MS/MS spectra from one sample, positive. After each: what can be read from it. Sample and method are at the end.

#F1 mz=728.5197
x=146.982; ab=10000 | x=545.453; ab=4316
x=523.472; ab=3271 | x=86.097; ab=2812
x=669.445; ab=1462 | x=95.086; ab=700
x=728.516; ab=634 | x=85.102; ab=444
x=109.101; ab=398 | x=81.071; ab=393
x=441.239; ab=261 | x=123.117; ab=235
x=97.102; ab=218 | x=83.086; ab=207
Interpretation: Likely formula C38H76NO8P ([M+Na]+, ion C38H76NNaO8P+). Estimated probability 0.92. Elutes at 16.3 min.
Peak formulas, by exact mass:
  85.102 C6H13+
  86.097 C5H12N+
  95.086 C7H11+
  146.982 C2H5NaO4P+
  523.472 C31H64NaO4+
  728.516 precursor

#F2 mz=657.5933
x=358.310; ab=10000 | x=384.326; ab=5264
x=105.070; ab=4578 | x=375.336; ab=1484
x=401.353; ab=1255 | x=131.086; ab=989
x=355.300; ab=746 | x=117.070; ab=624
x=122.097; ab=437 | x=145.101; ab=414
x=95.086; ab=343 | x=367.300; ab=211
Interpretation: Ion formula probably C42H77N2O3+. Elutes at 16.6 min.

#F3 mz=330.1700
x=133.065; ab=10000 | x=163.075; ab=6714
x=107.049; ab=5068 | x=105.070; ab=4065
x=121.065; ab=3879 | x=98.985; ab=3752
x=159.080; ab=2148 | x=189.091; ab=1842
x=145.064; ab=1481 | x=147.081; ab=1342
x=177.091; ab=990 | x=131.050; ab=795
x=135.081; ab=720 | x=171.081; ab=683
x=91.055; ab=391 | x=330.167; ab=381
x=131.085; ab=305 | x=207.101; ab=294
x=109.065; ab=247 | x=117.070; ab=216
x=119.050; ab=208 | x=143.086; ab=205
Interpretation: Tentatively c1cc(OCC2CO2)ccc1Cc1ccc(OCC2CO2)cc1 or a related isomer (C19H20O4, [M+NH4]+). Estimated probability 0.57. Elutes at 16.4 min.
Ranked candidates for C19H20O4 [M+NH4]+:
  c1cc(OCC2CO2)ccc1Cc1ccc(OCC2CO2)cc1 (0.15)
  c1ccc(OCC2CO2)c(Cc2ccccc2OCC2CO2)c1 (0.12)
  c1ccc(OCC2CO2)c(Cc2ccc(OCC3CO3)cc2)c1 (0.07)
  none of these (0.66)
Peak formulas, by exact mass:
  105.070 C8H9+
  107.049 C7H7O+
  121.065 C8H9O+
  131.050 C9H7O+
  133.065 C9H9O+
  135.081 C9H11O+
  145.064 C10H9O+
  147.081 C10H11O+
  159.080 C11H11O+
  163.075 C10H11O2+
  171.081 C12H11O+
  177.091 C11H13O2+
  189.091 C12H13O2+
  330.167 precursor

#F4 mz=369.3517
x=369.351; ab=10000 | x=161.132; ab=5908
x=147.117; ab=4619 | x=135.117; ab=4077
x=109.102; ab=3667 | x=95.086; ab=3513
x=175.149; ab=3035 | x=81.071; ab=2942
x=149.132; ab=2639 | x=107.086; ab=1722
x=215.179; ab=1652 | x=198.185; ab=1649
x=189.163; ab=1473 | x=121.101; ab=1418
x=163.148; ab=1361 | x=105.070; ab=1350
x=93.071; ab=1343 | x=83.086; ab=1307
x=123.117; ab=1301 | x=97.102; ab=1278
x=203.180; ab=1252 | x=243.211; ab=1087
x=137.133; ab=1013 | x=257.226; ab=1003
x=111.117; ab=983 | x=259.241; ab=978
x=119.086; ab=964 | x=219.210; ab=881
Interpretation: Tentatively Cholesterol, CC(C)CCCC(C)C1CCC2C3CC=C4CC(O)CCC4(C)C3CCC12C or a related isomer (C27H46O, [M+H-H2O]+). Estimated probability 0.60. Elutes at 16.3 min.
Ranked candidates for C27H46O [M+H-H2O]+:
  Cholesterol, CC(C)CCCC(C)C1CCC2C3CC=C4CC(O)CCC4(C)C3CCC12C (0.30)
  none of these (0.70)
Peak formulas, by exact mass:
  81.071 C6H9+
  83.086 C6H11+
  93.071 C7H9+
  95.086 C7H11+
  97.102 C7H13+
  105.070 C8H9+
  107.086 C8H11+
  109.102 C8H13+
  111.117 C8H15+
  119.086 C9H11+
  121.101 C9H13+
  123.117 C9H15+
  135.117 C10H15+
  137.133 C10H17+
  147.117 C11H15+
  149.132 C11H17+
  161.132 C12H17+
  163.148 C12H19+
  175.149 C13H19+
  203.180 C15H23+
  243.211 C18H27+
  369.351 precursor

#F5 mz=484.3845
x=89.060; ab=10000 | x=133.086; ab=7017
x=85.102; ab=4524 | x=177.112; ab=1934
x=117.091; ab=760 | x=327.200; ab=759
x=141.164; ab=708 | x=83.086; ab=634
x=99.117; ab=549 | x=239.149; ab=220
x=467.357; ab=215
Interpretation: Tentatively CCCCCCCCCCOCCOCCOCCOCCOCCOCCOCCO or a related isomer (C24H50O8, [M+NH4]+). Estimated probability 0.54. Elutes at 16.5 min.
Ranked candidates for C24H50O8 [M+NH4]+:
  CCCCCCCCCCOCCOCCOCCOCCOCCOCCOCCO (0.54)
  none of these (0.46)
Peak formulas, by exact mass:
  83.086 C6H11+
  85.102 C6H13+
  89.060 C4H9O2+
  99.117 C7H15+
  117.091 C6H13O2+
  133.086 C6H13O3+
  141.164 C10H21+
  177.112 C8H17O4+

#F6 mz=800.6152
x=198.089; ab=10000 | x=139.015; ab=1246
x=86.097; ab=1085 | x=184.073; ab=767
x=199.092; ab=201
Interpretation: Tentatively CCCCCCCCC=CCCCCCCCC(=O)OCC(COP(=O)(OC)OCC[N+](C)(C)C)OC(=O)CCCCCCCC=CCCCCCCCC or a related isomer (C45H87NO8P, [M]+). Estimated probability 0.59. Elutes at 16.6 min.
Ranked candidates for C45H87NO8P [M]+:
  CCCCCCCCC=CCCCCCCCC(=O)OCC(COP(=O)(OC)OCC[N+](C)(C)C)OC(=O)CCCCCCCC=CCCCCCCCC (0.59)
  none of these (0.41)
Peak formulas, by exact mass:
  86.097 C5H12N+
  139.015 C3H8O4P+
  184.073 C5H15NO4P+
  198.089 C6H17NO4P+

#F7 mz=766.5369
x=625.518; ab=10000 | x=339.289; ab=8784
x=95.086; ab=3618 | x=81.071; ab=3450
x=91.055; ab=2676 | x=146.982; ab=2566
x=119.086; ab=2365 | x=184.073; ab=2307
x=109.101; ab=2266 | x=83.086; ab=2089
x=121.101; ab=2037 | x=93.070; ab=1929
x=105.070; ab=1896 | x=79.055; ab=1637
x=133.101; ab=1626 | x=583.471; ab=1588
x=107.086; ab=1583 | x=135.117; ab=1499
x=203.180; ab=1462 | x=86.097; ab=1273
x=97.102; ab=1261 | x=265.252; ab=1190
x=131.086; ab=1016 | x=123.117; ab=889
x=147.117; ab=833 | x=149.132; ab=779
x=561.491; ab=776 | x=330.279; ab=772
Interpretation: Composition C43H77NO8P+; not identified further. Estimated probability 1.00. Elutes at 16.5 min.
Peak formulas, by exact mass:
  79.055 C6H7+
  81.071 C6H9+
  83.086 C6H11+
  86.097 C5H12N+
  91.055 C7H7+
  93.070 C7H9+
  95.086 C7H11+
  97.102 C7H13+
  105.070 C8H9+
  107.086 C8H11+
  109.101 C8H13+
  119.086 C9H11+
  121.101 C9H13+
  123.117 C9H15+
  131.086 C10H11+
  133.101 C10H13+
  135.117 C10H15+
  147.117 C11H15+
  149.132 C11H17+
  184.073 C5H15NO4P+
  203.180 C15H23+
  561.491 C36H65O4+
  583.471 C31H68O7P+

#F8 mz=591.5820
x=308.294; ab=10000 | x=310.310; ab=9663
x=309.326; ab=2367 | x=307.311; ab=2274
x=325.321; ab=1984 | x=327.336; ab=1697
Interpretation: Likely formula C38H74N2O2 ([M+H]+, ion C38H75N2O2+). Elutes at 16.5 min.

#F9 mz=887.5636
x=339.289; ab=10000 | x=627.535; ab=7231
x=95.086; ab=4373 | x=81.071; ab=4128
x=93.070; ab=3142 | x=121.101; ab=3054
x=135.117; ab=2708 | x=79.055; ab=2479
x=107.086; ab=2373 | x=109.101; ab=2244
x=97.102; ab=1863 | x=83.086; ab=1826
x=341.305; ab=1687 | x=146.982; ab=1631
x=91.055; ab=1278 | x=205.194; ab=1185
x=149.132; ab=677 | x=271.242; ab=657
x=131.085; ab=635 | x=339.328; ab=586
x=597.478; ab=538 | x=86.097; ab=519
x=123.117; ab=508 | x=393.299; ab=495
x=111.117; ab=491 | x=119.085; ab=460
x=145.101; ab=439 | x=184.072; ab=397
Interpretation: Composition C47H84O13P+; not identified further. Estimated probability 0.99. Elutes at 16.3 min.
Peak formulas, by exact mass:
  79.055 C6H7+
  81.071 C6H9+
  83.086 C6H11+
  91.055 C7H7+
  93.070 C7H9+
  95.086 C7H11+
  97.102 C7H13+
  107.086 C8H11+
  109.101 C8H13+
  111.117 C8H15+
  119.085 C9H11+
  121.101 C9H13+
  123.117 C9H15+
  131.085 C10H11+
  135.117 C10H15+
  145.101 C11H13+
  149.132 C11H17+
  271.242 C20H31+
  339.328 C22H43O2+
  627.535 C41H71O4+

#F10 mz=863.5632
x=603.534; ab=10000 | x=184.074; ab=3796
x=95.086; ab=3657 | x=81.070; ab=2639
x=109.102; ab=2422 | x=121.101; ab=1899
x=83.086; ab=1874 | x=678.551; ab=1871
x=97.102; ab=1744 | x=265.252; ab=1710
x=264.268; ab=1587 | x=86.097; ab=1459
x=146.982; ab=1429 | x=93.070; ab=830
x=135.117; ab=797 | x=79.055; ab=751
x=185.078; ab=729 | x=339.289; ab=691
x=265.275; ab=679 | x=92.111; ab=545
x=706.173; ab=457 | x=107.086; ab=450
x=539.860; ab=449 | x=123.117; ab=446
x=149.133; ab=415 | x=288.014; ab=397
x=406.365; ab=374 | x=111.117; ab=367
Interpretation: Low-mass fragments fit 135.117 C10H15+, 121.101 C9H13+, 109.102 C8H13+, 97.102 C7H13+, 95.086 C7H11+, 93.070 C7H9+, 86.097 C5H12N+, 83.086 C6H11+, 81.070 C6H9+, 79.055 C6H7+. No confident formula. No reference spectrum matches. Elutes at 16.4 min.

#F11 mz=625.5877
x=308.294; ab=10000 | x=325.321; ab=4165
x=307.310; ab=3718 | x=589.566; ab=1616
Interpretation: Ion formula probably C38H77N2O4+. Another ion of the same compound would help confirm this. Elutes at 16.5 min.

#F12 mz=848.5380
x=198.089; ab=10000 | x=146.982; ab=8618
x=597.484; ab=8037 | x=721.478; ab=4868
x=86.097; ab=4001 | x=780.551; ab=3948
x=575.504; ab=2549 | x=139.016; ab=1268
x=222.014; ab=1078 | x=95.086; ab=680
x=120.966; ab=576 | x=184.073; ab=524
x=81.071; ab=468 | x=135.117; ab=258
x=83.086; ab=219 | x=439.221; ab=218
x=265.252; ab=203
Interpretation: Low-mass fragments fit 95.086 C7H11+, 86.097 C5H12N+. No confident formula. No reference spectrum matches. Elutes at 16.3 min.

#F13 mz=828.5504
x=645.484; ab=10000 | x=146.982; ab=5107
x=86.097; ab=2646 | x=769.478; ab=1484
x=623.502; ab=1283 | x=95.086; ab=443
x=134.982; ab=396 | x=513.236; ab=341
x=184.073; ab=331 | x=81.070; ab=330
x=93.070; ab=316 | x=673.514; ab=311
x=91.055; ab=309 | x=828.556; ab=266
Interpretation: Likely formula C46H80NO8P ([M+Na]+, ion C46H80NNaO8P+). Estimated probability 0.86. Elutes at 16.5 min.
Peak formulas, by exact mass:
  86.097 C5H12N+
  95.086 C7H11+
  146.982 C2H5NaO4P+
  645.484 C34H71NaO7P+
  828.556 precursor

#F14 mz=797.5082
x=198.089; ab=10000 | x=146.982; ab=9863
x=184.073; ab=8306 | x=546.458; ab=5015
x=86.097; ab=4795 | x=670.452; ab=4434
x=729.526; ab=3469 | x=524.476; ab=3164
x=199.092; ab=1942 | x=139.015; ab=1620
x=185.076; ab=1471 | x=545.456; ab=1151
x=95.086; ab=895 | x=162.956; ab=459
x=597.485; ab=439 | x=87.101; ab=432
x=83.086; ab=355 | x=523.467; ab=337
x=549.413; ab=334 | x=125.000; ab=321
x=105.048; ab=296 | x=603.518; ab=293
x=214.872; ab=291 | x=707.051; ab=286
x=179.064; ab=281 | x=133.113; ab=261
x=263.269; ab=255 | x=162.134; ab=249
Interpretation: Low-mass fragments fit 95.086 C7H11+, 86.097 C5H12N+. No confident formula. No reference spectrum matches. Elutes at 16.5 min.

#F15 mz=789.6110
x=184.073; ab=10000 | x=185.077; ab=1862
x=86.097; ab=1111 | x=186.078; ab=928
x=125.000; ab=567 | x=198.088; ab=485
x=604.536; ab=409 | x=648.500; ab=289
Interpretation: Ion formula probably C43H86N2O8P+. Another ion of the same compound would help confirm this. Estimated probability 0.78. Elutes at 16.4 min.
Peak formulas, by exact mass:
  86.097 C5H12N+
  125.000 C2H6O4P+
  184.073 C5H15NO4P+

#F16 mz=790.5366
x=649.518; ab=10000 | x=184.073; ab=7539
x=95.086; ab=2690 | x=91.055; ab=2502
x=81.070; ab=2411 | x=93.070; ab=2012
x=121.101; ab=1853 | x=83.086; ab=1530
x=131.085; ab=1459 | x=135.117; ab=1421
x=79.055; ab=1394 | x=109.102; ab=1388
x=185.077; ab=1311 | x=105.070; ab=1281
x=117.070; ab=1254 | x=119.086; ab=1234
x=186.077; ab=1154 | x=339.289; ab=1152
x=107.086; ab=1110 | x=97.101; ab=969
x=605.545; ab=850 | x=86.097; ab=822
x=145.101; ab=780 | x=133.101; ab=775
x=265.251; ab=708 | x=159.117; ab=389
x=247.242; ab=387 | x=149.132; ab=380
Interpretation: Composition C45H77NO8P+; not identified further. Estimated probability 1.00. Elutes at 16.5 min.
Peak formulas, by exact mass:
  79.055 C6H7+
  81.070 C6H9+
  83.086 C6H11+
  86.097 C5H12N+
  91.055 C7H7+
  93.070 C7H9+
  95.086 C7H11+
  97.101 C7H13+
  105.070 C8H9+
  107.086 C8H11+
  109.102 C8H13+
  117.070 C9H9+
  119.086 C9H11+
  121.101 C9H13+
  131.085 C10H11+
  133.101 C10H13+
  135.117 C10H15+
  145.101 C11H13+
  184.073 C5H15NO4P+

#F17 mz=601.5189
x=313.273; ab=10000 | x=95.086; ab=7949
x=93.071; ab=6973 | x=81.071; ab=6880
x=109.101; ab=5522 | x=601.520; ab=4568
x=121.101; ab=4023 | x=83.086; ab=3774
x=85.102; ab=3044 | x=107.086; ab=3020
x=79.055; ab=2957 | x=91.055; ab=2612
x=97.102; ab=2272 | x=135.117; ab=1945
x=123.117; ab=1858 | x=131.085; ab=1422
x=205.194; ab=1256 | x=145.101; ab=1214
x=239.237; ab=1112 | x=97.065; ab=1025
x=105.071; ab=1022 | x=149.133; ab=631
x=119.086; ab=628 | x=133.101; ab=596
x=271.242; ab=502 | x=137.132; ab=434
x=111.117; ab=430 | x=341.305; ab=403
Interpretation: Composition C39H69O4+; not identified further. Estimated probability 0.97. Elutes at 16.2 min.
Peak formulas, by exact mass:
  79.055 C6H7+
  81.071 C6H9+
  83.086 C6H11+
  85.102 C6H13+
  91.055 C7H7+
  93.071 C7H9+
  95.086 C7H11+
  97.065 C6H9O+
  97.102 C7H13+
  105.071 C8H9+
  107.086 C8H11+
  109.101 C8H13+
  111.117 C8H15+
  119.086 C9H11+
  121.101 C9H13+
  123.117 C9H15+
  131.085 C10H11+
  133.101 C10H13+
  135.117 C10H15+
  137.132 C10H17+
  145.101 C11H13+
  149.133 C11H17+
  601.520 precursor

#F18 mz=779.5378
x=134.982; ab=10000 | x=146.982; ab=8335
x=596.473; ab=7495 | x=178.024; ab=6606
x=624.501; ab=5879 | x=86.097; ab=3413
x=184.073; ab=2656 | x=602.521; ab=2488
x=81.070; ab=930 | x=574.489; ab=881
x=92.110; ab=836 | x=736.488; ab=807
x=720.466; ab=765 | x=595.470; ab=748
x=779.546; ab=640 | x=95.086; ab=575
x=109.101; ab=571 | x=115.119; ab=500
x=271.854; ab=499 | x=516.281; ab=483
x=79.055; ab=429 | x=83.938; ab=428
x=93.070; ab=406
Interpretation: Likely the lipid PC 34:3 (C42H78NO8P, [M+Na]+). What was isolated is the M+1 isotope of that ion. Estimated probability 0.75. Elutes at 16.4 min.

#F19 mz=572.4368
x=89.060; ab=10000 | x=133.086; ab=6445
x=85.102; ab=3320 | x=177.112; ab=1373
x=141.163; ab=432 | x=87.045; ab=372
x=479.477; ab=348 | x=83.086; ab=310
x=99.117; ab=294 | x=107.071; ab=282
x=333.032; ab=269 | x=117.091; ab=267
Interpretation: Tentatively CCCCCCCCCCOCCOCCOCCOCCOCCOCCOCCOCCOCCO or a related isomer (C28H58O10, [M+NH4]+). Class: Organooxygen compounds. Estimated probability 0.52. Elutes at 16.5 min.
Ranked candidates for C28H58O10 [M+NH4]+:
  CCCCCCCCCCOCCOCCOCCOCCOCCOCCOCCOCCOCCO (0.32)
  CC(C)CCCCCCCOCCOCCOCCOCCOCCOCCOCCOCCOCCO (0.04)
  none of these (0.64)
Peak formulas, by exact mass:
  85.102 C6H13+
  89.060 C4H9O2+
  133.086 C6H13O3+
  141.163 C10H21+
  177.112 C8H17O4+

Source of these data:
Sample origin: Homo sapiens
MS platform: Exactive (Thermo Scientific)
Study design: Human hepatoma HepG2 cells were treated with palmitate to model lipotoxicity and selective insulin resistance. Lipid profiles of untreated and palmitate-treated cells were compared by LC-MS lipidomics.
Sample: treatment: untreated control; strain: HepG2; extract: chloroform/methanol; material: hepatoma cells
Data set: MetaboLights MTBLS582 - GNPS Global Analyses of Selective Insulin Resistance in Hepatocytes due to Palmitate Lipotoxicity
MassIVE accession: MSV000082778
